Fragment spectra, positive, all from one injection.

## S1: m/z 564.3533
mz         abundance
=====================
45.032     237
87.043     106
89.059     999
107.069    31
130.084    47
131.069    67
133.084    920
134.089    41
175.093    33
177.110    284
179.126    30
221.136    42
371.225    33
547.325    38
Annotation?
Low-mass fragments fit 89.059 C4H9O2+, 87.043 C4H7O2+. No formula scored well. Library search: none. RT 347 s.

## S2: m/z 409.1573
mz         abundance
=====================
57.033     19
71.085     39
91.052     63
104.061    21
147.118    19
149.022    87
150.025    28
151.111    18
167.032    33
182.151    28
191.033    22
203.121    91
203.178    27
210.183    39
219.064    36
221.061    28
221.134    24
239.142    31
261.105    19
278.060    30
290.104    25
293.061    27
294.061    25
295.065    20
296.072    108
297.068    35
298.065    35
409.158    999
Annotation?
Low-mass fragments fit 71.085 C5H11+, 57.033 C3H5O+. No formula scored well. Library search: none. RT 491 s.

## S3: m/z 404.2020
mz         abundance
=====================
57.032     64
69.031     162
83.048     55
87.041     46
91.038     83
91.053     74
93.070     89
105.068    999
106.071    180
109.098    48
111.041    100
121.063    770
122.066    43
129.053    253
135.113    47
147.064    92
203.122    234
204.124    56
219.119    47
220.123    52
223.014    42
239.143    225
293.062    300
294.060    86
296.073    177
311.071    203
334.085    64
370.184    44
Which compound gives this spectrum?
Low-mass fragments fit 93.070 C7H9+, 91.053 C7H7+, 91.038 C3H7O3+. No formula scored well. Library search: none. RT 492 s.

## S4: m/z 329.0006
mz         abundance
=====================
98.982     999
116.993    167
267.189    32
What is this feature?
Best ion formula, uncertain: C10H14KN2O4S2+. A better scan would help confirm this. Much of the strong signal is not assigned to this ion. RT 505 s.

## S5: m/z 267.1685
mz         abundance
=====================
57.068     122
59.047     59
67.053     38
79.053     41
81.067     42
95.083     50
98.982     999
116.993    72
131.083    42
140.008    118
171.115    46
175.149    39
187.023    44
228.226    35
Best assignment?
Best ion formula, uncertain: C12H28O4P+. The call may need more than this one scan. Much of the strong signal is not assigned to this ion. RT 535 s.

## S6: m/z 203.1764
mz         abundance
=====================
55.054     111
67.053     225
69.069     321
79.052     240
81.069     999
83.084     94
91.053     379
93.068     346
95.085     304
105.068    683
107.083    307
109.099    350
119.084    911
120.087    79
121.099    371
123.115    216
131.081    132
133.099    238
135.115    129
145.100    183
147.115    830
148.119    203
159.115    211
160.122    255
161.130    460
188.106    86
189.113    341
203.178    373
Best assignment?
Precursor loses C3H6 to 161.130, C4H8 to 147.115, C5H8 to 135.115. Low-mass fragments fit 131.081 C5H11N2O2+, 95.085 C7H11+, 81.069 C6H9+. No formula scored well. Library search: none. RT 540 s.

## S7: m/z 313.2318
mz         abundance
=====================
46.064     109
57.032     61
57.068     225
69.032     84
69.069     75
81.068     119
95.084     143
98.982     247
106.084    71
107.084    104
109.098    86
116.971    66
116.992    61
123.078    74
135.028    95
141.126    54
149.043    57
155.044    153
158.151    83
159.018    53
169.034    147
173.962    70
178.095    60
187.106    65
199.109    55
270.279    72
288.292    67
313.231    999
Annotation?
Low-mass fragments fit 69.069 C5H9+, 46.064 C2H8N+. No formula scored well. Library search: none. RT 544 s.

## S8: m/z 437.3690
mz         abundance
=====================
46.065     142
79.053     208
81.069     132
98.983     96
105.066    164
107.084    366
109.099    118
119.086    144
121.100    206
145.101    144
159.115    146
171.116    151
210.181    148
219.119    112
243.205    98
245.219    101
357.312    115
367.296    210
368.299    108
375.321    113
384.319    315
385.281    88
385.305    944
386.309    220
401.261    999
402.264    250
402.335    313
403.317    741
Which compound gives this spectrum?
Precursor loses H2O + NH3 to 402.335. Low-mass fragments fit 171.116 C13H15+, 145.101 C11H13+, 119.086 C9H11+. No formula scored well. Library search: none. RT 548 s.

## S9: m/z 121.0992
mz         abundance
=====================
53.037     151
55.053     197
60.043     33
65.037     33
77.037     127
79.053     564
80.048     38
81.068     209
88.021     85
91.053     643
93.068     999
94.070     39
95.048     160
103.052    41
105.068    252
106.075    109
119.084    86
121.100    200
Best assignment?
Precursor loses C2H4 to 93.068, C3H6 to 79.053, C5H8 to 53.037. Low-mass fragments fit 55.053 C4H7+. No formula scored well. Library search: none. RT 581 s.

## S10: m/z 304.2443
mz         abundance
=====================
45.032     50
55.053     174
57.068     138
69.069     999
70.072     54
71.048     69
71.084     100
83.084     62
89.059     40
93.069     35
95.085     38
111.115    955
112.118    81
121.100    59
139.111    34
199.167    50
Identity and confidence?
Best ion formula, uncertain: C16H34NO4+. A better scan would help confirm this. RT 584 s.

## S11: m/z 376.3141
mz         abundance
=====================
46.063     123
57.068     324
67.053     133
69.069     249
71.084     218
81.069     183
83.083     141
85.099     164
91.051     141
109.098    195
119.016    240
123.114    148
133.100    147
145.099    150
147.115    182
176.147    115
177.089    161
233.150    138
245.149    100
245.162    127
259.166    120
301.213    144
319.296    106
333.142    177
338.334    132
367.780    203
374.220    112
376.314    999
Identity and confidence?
Low-mass fragments fit 133.100 C10H13+, 81.069 C6H9+. No formula scored well. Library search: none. RT 590 s.

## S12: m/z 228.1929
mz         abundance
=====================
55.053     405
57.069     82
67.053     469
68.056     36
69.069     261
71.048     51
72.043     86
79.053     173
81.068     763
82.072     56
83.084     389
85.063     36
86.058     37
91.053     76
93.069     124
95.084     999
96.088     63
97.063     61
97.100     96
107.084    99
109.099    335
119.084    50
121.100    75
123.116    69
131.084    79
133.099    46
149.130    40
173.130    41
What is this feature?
The ion is C13H26NO2+. A better scan would help confirm this. RT 637 s.

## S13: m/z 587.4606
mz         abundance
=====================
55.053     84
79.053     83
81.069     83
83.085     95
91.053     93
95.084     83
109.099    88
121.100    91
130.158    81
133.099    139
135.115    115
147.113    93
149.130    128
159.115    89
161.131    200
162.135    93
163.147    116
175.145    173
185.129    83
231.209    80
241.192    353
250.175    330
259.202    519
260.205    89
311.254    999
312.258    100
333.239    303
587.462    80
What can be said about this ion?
Low-mass fragments fit 163.147 C12H19+, 147.113 C6H15N2O2+, 83.085 C6H11+. No formula scored well. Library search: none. RT 681 s.

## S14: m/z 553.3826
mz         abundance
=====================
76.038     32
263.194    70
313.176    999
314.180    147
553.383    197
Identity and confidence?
Best ion formula, uncertain: C30H58NaO5S+. Another ion of the same compound would help confirm this. Much of the strong signal is not assigned to this ion. RT 703 s.

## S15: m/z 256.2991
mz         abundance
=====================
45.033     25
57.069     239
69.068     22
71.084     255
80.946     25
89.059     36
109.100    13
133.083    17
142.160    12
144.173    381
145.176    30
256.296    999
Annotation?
Low-mass fragments fit 45.033 C2H5O+. No formula scored well. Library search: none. RT 756 s.

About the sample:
Organism: Taonia atomaria
Instrument: LCMS q-Tof
Preparation in this study: Fronds dipped 5 s in methanol; UHPLC (Kinetex phenylhexyl) with Bruker QToF Impact II, positive ESI; XCMS processing.
Sample: material: algal surface extract; extract: methanol, 5 s dip
Data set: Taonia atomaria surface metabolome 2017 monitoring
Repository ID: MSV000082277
